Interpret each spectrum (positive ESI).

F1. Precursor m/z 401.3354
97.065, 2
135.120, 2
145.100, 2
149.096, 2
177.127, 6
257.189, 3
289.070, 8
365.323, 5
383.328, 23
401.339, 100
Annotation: Neutral losses: H2O to 383.328. Tentative composition C22H45N2O4+. (p = 0.80). Elutes at 3.9 min.

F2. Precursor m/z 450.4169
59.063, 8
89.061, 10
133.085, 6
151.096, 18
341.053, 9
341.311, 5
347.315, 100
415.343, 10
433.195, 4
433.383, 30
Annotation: Ion C25H56NO5+, likely [M+NH4]+ of C25H52O5; structure open. (p = 0.76). Elutes at 3.9 min.

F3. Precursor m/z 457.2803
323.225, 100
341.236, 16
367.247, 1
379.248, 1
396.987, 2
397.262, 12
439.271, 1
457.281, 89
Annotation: Neutral losses: C2H4O2 to 397.262. Ranked ion formulas (unconfirmed): C23H42N2O5P+ (94% of fragment height). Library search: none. Elutes at 3.9 min.

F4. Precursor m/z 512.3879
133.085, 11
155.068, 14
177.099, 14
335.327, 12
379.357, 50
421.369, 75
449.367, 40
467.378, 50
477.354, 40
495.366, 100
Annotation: Neutral losses: NH3 to 495.366, H2O + NH3 to 477.354. No confident formula. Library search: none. Elutes at 3.9 min.

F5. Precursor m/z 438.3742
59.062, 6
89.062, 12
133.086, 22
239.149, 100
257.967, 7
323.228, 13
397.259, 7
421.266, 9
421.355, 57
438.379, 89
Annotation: Ion C23H52NO6+, likely [M+NH4]+ of C23H48O6; structure open. Likely class: Organooxygen compounds. A better scan would help confirm this. (p = 0.71). Elutes at 4.0 min.
Ranked candidates for C23H48O6 [M+NH4]+: 2-[2-[2-[2-(2-tridecoxyethoxy)ethoxy]ethoxy]ethoxy]ethanol, CCCCCCCCCCCCCOCCOCCOCCOCCOCCO, p=0.16; other, p=0.84

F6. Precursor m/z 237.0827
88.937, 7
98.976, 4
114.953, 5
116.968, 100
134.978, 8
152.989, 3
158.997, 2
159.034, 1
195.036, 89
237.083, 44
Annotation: Probably not a sample metabolite as such: calcium adduct ion, CaC8H21O3S+. (p = 0.93). Elutes at 4.0 min.

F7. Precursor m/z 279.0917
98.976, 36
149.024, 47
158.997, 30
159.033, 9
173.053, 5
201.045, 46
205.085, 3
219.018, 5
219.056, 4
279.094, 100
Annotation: Neutral losses: C6H6 to 201.045. The ion is C18H16OP+. Elutes at 4.1 min.

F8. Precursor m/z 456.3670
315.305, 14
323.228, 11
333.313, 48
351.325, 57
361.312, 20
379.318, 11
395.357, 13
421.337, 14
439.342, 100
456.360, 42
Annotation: Neutral losses: NH3 to 439.342. Ion C26H50NO5+, likely [M+NH4]+ of C26H46O5; structure open. A better scan would help confirm this. (p = 0.82). Elutes at 4.1 min.
Ranked candidates for C26H46O5 [M+NH4]+: CCCCCCCCCCCCCCCCCC=C1CC(CO)(COC(C)=O)OC1=O, p=0.19; other, p=0.81

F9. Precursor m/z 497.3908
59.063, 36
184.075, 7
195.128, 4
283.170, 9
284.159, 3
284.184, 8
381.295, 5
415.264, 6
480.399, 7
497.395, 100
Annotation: Tentative composition C28H53N2O5+. This ion alone may not settle the call. Elutes at 4.1 min.

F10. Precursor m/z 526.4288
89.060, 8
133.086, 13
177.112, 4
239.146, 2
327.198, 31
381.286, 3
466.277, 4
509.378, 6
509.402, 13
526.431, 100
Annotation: The ion is C27H60NO8+. A better scan would help confirm this. Elutes at 4.2 min.

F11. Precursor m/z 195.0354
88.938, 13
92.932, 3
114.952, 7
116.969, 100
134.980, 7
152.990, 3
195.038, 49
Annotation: Reads as inorganic or metal-containing ion. (p = 0.80). Elutes at 4.2 min.

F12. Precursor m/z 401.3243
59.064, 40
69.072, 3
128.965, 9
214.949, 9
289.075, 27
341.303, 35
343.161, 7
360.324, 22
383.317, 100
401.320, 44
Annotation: Neutral losses: H2O to 383.317. Tentative composition C23H45O5+. A better scan would help confirm this. (p = 0.79). Elutes at 4.2 min.

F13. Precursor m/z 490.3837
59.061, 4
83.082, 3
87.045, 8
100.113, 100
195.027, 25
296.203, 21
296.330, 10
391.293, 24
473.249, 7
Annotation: Ion C30H52NO4+, likely [M+H]+ of C30H51NO4; structure open. Likely class: Steroids and steroid derivatives. A better scan would help confirm this. (p = 0.70). Elutes at 4.2 min.

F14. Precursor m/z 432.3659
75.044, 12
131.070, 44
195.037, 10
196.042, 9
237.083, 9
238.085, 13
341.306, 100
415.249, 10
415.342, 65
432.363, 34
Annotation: Neutral losses: NH3 to 415.342, C3H9NO2 to 341.306. Tentative composition C24H50NO5+. Elutes at 4.3 min.

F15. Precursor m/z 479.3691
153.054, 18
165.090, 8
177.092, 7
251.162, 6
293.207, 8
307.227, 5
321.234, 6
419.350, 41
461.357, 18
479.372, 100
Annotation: Neutral losses: C2H4O2 to 419.350. Tentative composition C29H51O5+. A better scan would help confirm this. (p = 0.70). Elutes at 4.3 min.
Ranked candidates for C29H50O5 [M+H]+: Cc1c(C)c2c(c(C)c1O)CCC(C)(CCCC(CO)CCCC(CO)CCCC(C)CO)O2, p=0.08; Homocastasterone, CCC(C(C)C)C(O)C(O)C(C)C1CCC2C3CC(=O)C4CC(O)C(O)CC4(C)C3CCC12C, p=0.07; CCC(O)C(O)CCC(C)(O)CCCC(C)CCCC1(C)CCc2c(C)c(O)c(C)c(C)c2O1, p=0.05; other, p=0.80

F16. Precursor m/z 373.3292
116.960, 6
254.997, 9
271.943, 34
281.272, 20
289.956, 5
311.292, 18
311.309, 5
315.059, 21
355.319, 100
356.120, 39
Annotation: The ion is C22H45O4+. A better scan would help confirm this. Elutes at 4.3 min.

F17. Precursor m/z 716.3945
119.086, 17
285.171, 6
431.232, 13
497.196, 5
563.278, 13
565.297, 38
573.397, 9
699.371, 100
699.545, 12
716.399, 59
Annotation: Neutral losses: NH3 to 699.371. Small ions: 119.086 C9H11+. No confident formula. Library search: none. Elutes at 4.3 min.

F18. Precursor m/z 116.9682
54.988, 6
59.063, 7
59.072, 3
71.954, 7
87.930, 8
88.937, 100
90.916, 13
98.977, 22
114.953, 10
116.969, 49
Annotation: Reads as inorganic or metal-containing ion. (p = 0.80). Elutes at 4.3 min.

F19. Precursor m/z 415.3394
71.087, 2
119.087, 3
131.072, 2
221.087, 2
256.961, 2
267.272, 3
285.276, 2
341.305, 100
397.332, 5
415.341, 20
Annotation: Ion C24H47O5+, likely [M+H]+ of C24H46O5; structure open. Likely class: Glycerolipids. A better scan would help confirm this. (p = 0.89). Elutes at 4.5 min.

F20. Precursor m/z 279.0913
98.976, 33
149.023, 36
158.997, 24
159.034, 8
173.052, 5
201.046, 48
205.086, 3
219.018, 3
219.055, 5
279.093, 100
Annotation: Neutral losses: C6H6 to 201.046. Triphenylphosphine oxide, O=P(c1ccccc1)(c1ccccc1)c1ccccc1 or a close isomer (C18H15OP, [M+H]+). Elutes at 4.5 min.

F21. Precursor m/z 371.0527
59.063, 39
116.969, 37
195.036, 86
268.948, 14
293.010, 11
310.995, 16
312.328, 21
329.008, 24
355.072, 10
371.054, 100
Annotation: Reads as metal adduct ion. A better scan would help confirm this. (p = 0.72). Elutes at 4.5 min.

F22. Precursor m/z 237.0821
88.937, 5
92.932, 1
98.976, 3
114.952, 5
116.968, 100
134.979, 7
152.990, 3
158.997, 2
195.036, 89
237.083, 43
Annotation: Probably not a sample metabolite as such: calcium adduct ion, CaC8H21O3S+. (p = 0.93). Elutes at 4.5 min.

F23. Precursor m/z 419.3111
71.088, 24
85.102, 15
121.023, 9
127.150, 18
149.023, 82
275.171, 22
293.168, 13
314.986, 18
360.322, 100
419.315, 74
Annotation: The ion is C26H43O4+. A better scan would help confirm this. Elutes at 4.6 min.

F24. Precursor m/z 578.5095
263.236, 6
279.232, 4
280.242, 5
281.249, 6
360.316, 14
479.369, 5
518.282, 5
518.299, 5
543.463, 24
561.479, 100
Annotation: Tentative composition C36H68NO4+. A better scan would help confirm this. Elutes at 4.6 min.

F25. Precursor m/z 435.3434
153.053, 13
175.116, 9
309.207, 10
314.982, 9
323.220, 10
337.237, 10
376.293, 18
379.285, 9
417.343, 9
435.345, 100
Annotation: Neutral losses: C4H8 to 379.285. The ion is C27H47O4+. A better scan would help confirm this. Elutes at 4.6 min.

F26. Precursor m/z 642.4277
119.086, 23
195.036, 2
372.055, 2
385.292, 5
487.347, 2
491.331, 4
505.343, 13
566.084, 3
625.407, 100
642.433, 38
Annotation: Neutral losses: NH3 to 625.407. Small ions: 119.086 C9H11+. No confident formula. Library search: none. Elutes at 4.7 min.

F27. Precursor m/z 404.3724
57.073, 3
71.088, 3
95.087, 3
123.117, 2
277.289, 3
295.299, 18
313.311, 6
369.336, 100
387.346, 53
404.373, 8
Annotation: A weak lead: MG 20:0, C23H46O4, [M+NH4]+. (p = 0.52). Elutes at 4.8 min.

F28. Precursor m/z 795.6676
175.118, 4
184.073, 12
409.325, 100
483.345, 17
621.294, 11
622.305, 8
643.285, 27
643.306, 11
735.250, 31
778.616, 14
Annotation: Tentative composition C46H92NaO8+. This ion alone may not settle the call. Elutes at 4.8 min.

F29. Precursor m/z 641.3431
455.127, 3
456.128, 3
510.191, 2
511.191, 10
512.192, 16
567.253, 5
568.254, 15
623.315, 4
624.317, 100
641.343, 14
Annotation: Ranked ion formulas (unconfirmed): C39H46N4NaO3+ (91% of fragment height). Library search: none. Elutes at 4.8 min.

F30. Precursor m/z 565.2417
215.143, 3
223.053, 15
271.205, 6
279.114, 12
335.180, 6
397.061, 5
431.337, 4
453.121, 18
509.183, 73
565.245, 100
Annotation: Neutral losses: C4H8 to 509.183. Tentative composition C29H43O7P2+. (p = 0.58). Elutes at 4.8 min.

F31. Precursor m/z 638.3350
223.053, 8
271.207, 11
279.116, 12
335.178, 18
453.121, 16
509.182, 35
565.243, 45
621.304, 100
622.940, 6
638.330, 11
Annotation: Tentative composition C33H54NO7P2+. This ion alone may not settle the call. Elutes at 4.9 min.

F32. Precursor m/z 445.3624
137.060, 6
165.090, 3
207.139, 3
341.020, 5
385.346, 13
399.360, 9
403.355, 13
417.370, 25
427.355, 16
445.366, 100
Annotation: Neutral losses: H2O to 427.355, CO to 417.370, C2H2O to 403.355, C2H4O2 to 385.346. The ion is C29H49O3+. Elutes at 5.0 min.

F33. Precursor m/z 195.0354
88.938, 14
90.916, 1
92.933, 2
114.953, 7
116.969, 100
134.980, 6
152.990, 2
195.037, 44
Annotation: Reads as inorganic or metal-containing ion. (p = 0.80). Elutes at 5.0 min.

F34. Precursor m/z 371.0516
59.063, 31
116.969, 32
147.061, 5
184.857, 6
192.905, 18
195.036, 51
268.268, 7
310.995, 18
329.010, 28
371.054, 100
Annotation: Reads as metal adduct ion. A better scan would help confirm this. (p = 0.75). Elutes at 5.0 min.

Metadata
Sample origin: Homo sapiens
Sample: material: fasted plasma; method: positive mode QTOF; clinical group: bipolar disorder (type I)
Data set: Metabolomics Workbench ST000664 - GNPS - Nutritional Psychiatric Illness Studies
